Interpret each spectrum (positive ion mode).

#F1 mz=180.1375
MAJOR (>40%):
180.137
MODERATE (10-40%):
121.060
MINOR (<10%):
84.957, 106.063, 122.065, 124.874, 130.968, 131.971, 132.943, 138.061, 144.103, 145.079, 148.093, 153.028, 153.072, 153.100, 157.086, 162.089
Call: Best ion formula, uncertain: C11H18NO+. This scan alone may not settle the call. Retention time: 0.5 min.

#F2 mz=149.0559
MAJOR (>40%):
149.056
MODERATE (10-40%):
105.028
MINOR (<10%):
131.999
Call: Best ion formula, uncertain: C7H10NaO2+. This scan alone may not settle the call. Retention time: 0.6 min.

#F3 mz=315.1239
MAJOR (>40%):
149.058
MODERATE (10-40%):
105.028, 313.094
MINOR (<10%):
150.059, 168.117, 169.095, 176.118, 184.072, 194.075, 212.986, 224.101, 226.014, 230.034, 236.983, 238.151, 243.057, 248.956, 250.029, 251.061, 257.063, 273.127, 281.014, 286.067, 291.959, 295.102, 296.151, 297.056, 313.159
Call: [M+H]+ of C18H18O5; a weak lead is Diethylene glycol dibenzoate, O=C(OCCOCCOC(=O)c1ccccc1)c1ccccc1 or something close to it. Retention time: 0.3 min.
Chance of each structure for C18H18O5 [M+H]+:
  Diethylene glycol dibenzoate, O=C(OCCOCCOC(=O)c1ccccc1)c1ccccc1 0.45
  other 0.55
Peak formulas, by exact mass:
  149.058 C9H9O2+

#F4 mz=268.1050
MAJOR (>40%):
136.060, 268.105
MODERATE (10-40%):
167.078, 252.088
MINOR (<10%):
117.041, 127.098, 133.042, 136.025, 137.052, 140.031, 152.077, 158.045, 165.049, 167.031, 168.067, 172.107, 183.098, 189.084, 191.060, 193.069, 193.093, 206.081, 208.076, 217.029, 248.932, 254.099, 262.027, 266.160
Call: [M+H]+ of C10H13N5O4; a weak lead is Adenosine, Nc1ncnc2c1ncn2C1OC(CO)C(O)C1O or something close to it. This scan alone may not settle the call. Retention time: 0.4 min.
Chance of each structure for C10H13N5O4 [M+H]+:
  Adenosine, Nc1ncnc2c1ncn2C1OC(CO)C(O)C1O 0.47
  5-[(6-aminopurin-9-yl)methyl]oxolane-2,3,4-triol, Nc1ncnc2c1ncn2CC1OC(O)C(O)C1O 0.03
  other 0.50
Peak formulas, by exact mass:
  127.098 C5H11N4+
  172.107 C7H14N3O2+
  268.105 precursor

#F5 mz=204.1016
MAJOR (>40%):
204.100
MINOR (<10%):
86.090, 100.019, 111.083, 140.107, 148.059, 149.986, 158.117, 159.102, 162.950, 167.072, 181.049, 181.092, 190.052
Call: Best ion formula, uncertain: C12H14NO2+. Retention time: 0.5 min.

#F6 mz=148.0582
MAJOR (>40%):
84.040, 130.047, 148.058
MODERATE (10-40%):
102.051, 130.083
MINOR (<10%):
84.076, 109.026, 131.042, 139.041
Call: Best ion formula, uncertain: C3H11NNaO4+. This ion alone may not settle the call. Retention time: 0.2 min.

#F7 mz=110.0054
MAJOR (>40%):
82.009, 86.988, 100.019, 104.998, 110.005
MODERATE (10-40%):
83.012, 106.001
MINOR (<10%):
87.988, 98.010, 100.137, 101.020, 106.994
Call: Best ion formula, uncertain: C5H4NS+. This ion alone may not settle the call. Some main peaks are unassigned, so the spectrum may be mixed. Retention time: 0.2 min.

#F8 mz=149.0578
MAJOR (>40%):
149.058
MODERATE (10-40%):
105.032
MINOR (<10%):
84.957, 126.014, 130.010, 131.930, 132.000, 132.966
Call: Best ion formula, uncertain: C7H10NaO2+. This scan alone may not settle the call. Retention time: 0.1 min.

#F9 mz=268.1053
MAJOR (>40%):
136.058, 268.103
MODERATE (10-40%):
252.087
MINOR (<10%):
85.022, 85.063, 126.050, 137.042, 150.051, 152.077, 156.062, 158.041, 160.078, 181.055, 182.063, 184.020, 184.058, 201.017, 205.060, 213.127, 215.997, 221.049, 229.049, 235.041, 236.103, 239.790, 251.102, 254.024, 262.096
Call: [M+H]+ of C10H13N5O4; a weak lead is Adenosine, Nc1ncnc2c1ncn2C1OC(CO)C(O)C1O or something close to it. This scan alone may not settle the call. Retention time: 0.4 min.
Chance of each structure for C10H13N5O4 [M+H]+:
  Adenosine, Nc1ncnc2c1ncn2C1OC(CO)C(O)C1O 0.47
  5-[(6-aminopurin-9-yl)methyl]oxolane-2,3,4-triol, Nc1ncnc2c1ncn2CC1OC(O)C(O)C1O 0.03
  other 0.50
Peak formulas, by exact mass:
  150.051 C3H8N3O4+
  268.103 precursor

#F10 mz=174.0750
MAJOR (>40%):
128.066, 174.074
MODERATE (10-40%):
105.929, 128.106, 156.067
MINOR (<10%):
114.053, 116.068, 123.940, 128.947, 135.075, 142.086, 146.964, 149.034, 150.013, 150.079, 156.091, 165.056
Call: Composition C7H12NO4+; not identified further. This scan alone may not settle the call. Retention time: 0.3 min.

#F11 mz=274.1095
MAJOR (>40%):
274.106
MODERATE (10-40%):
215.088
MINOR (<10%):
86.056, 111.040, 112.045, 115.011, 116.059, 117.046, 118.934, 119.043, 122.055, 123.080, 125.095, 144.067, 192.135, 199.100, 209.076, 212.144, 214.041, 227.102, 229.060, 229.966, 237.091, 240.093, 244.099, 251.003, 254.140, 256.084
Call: Neutral losses: CH2O to 244.099. Retention time: 0.5 min.

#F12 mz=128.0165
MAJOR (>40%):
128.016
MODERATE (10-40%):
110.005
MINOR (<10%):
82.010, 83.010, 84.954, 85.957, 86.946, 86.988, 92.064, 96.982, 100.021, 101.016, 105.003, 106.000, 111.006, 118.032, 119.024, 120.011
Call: Tentatively Pyrithione, On1ccccc1=S (C5H5NOS, [M+H]+). Class: Pyridines and derivatives. This scan alone may not settle the call. Retention time: 0.2 min.
Chance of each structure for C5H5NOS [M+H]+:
  Pyrithione, On1ccccc1=S 0.62
  other 0.38
Peak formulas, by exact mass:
  86.988 C3H3OS+
  100.021 C4H6NS+
  110.005 C5H4NS+
  128.016 precursor

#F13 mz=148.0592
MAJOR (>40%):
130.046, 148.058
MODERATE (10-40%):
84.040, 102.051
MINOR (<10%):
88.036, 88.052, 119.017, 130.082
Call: Composition C5H10NO4+; not identified further. This scan alone may not settle the call. Retention time: 0.3 min.

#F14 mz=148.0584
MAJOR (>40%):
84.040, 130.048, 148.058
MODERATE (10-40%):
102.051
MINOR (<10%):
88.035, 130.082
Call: Best ion formula, uncertain: C3H11NNaO4+. This ion alone may not settle the call. Retention time: 0.3 min.
Peak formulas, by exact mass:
  84.040 C2H7NNaO+
  130.048 C3H9NNaO3+
  148.058 precursor

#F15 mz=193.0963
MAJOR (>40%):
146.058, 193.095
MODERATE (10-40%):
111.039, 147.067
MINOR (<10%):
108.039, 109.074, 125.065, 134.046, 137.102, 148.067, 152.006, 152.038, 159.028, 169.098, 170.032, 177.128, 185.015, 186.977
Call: Ranked ion formulas (unconfirmed): C10H13N2O2+, score 0.42. Retention time: 0.4 min.

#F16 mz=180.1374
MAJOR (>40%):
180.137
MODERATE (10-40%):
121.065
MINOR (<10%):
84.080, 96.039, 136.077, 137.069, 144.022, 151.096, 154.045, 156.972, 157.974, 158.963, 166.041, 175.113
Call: Best ion formula, uncertain: C11H18NO+. Retention time: 0.5 min.

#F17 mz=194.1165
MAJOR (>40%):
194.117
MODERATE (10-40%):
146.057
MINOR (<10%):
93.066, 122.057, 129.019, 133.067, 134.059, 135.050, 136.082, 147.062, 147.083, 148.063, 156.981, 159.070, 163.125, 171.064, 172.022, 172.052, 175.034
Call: Best ion formula, uncertain: C11H16NO2+. This scan alone may not settle the call. Retention time: 0.4 min.

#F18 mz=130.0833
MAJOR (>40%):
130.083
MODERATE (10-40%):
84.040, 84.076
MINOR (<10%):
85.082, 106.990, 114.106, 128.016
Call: Neutral losses: CH2O2 to 84.076, C2H6O to 84.040. Retention time: 0.3 min.

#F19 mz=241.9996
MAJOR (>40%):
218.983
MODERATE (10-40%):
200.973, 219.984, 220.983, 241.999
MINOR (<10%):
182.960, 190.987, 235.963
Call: Reads as inorganic or metal-containing ion. Retention time: 0.2 min.

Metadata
Sample origin: Homo sapiens
Acquired on: maXis
Run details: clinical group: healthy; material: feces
Study: DrugMetabolism
Keywords: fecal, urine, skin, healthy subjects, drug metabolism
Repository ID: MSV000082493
